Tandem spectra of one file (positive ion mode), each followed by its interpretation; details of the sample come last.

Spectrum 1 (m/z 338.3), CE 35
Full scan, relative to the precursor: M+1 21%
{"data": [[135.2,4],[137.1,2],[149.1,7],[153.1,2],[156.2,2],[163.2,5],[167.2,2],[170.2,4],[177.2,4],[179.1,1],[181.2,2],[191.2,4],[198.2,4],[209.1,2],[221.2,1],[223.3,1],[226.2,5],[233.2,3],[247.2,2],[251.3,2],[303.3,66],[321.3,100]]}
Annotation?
The ion is C22H44NO+. A better scan would help confirm this. (p = 0.94). Observed at 2470 s.

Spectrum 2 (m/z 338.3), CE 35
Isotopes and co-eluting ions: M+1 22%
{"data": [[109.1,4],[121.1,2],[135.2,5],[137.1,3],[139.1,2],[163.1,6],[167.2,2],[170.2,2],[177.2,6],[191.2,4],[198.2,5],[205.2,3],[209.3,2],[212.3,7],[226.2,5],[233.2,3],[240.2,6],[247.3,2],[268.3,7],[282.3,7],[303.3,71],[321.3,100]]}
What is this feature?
The ion is C22H44NO+. A better scan would help confirm this. Observed at 2471 s.

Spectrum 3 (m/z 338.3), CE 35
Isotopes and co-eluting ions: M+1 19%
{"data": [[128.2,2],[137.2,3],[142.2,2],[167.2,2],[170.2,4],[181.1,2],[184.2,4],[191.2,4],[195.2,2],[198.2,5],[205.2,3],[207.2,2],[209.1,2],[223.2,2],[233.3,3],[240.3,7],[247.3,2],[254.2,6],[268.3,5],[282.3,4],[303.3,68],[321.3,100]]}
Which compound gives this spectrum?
Ion formula probably C22H44NO+. A better scan would help confirm this. Observed at 2473 s.

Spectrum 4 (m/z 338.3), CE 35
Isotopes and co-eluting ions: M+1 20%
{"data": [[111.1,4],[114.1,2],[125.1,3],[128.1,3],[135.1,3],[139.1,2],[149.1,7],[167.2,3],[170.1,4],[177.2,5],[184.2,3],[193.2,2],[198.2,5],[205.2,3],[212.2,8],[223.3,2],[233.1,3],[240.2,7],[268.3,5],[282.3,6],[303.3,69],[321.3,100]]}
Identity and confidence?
The ion is C22H44NO+. A better scan would help confirm this. Observed at 2474 s.

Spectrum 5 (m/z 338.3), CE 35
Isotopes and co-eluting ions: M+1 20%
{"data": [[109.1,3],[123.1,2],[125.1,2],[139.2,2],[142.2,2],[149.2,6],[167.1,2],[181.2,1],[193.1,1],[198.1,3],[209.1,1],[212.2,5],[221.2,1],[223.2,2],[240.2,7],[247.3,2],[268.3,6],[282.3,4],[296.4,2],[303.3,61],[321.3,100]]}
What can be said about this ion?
The ion is C22H44NO+. A better scan would help confirm this. Observed at 2475 s.

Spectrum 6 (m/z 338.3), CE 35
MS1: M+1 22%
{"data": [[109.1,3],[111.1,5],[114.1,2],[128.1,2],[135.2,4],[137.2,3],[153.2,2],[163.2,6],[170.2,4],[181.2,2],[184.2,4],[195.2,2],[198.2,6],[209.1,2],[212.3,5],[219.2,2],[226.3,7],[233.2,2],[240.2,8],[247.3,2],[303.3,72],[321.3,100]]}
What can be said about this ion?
The ion is C22H44NO+. A better scan would help confirm this. Observed at 2477 s.

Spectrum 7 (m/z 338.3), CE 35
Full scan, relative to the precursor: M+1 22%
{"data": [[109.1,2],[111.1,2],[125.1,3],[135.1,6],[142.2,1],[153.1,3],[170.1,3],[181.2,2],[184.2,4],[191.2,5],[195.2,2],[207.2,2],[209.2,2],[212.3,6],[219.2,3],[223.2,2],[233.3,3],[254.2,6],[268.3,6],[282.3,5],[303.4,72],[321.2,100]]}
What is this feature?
The ion is C22H44NO+. A better scan would help confirm this. Observed at 2478 s.

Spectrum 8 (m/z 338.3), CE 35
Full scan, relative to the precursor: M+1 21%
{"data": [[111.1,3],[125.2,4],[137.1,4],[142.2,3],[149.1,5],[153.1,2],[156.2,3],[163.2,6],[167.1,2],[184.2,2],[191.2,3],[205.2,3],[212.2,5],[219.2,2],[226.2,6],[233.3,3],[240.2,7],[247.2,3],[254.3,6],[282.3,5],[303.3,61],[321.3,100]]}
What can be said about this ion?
The ion is C22H44NO+. A better scan would help confirm this. Observed at 2480 s.

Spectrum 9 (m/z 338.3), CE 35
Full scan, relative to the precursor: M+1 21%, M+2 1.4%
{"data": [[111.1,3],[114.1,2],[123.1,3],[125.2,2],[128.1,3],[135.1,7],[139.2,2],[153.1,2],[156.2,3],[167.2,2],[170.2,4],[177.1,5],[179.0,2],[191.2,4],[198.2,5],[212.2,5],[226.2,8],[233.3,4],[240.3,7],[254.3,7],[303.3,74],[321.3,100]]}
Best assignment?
The ion is C22H44NO+. A better scan would help confirm this. Observed at 2481 s.

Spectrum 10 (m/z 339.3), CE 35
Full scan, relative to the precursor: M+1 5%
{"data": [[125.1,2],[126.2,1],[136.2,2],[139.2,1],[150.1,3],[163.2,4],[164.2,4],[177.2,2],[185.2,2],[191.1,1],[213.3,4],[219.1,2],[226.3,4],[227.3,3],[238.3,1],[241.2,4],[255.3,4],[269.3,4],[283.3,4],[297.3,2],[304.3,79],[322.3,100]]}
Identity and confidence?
Ion formula probably C22H44NO+. What was isolated is the M+1 isotope of that ion. Observed at 2490 s.

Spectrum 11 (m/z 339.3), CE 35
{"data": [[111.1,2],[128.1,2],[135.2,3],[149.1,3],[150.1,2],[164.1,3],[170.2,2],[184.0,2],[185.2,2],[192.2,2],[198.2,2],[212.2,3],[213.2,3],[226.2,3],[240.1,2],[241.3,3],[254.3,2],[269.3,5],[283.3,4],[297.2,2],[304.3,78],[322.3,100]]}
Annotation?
Ion formula probably C22H44NO+. What was isolated is the M+1 isotope of that ion. Observed at 2495 s.

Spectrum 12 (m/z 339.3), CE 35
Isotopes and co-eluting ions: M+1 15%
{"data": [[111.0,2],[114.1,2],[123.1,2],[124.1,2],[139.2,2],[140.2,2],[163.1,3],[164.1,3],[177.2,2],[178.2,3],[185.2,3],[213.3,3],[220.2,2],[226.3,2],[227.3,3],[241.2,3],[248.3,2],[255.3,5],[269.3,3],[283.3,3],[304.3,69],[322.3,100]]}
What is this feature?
Ion formula probably C22H44NO+. What was isolated is the M+1 isotope of that ion. Observed at 2498 s.

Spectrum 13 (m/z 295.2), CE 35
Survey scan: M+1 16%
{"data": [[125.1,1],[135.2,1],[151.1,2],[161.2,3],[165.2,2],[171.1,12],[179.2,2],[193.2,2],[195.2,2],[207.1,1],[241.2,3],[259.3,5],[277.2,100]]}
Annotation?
Ion formula probably C18H31O3+. A better scan would help confirm this. Observed at 2530 s.

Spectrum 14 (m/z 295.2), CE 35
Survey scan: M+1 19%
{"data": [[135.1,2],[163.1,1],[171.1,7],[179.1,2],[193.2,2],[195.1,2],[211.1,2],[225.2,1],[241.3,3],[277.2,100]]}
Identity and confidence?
Ion formula probably C18H31O3+. A better scan would help confirm this. Observed at 2532 s.

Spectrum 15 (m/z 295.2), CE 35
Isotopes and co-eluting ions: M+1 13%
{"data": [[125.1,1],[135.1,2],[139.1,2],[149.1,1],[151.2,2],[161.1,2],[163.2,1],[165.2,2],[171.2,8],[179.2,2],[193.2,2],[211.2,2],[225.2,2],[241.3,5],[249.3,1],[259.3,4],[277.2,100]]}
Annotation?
Ion formula probably C18H31O3+. A better scan would help confirm this. Observed at 2533 s.

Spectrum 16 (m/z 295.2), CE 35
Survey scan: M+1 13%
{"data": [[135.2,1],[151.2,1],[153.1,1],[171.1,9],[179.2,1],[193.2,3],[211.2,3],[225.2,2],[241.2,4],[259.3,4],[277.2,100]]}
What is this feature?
Ion formula probably C18H31O3+. A better scan would help confirm this. Observed at 2535 s.

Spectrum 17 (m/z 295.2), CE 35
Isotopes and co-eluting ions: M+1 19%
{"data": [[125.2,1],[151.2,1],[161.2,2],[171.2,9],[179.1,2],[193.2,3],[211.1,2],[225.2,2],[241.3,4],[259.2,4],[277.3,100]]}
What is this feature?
Ion formula probably C18H31O3+. A better scan would help confirm this. Observed at 2536 s.

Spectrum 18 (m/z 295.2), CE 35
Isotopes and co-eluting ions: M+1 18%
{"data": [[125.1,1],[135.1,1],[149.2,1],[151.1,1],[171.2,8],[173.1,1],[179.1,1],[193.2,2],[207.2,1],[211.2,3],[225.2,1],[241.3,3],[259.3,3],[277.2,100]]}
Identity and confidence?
Ion formula probably C18H31O3+. A better scan would help confirm this. Observed at 2539 s.

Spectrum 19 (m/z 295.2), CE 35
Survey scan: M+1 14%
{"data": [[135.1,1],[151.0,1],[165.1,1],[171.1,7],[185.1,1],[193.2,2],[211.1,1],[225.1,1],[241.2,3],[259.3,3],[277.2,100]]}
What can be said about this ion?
Ion formula probably C18H31O3+. A better scan would help confirm this. Observed at 2541 s.

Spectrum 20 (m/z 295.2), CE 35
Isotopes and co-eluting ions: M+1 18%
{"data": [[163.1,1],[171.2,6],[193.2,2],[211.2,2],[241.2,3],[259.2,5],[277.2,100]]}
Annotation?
Ion formula probably C18H31O3+. A better scan would help confirm this. Observed at 2542 s.

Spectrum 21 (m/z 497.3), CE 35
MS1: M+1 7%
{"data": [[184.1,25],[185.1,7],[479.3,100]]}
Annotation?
Ion formula probably C24H51NO7P+. What was isolated is the M+1 isotope of that ion. Observed at 2579 s.

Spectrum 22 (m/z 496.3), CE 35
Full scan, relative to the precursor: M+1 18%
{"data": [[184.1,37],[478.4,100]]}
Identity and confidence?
Ion formula probably C24H51NO7P+. Observed at 2587 s.

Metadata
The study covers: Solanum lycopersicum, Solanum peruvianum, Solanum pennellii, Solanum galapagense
Mass spectrometer: LTQ-FT (Thermo Fisher Scientific)
Sample metadata: tissue: fruit; organism: Solanum habrochaites; cultivar: LA1777
Dataset: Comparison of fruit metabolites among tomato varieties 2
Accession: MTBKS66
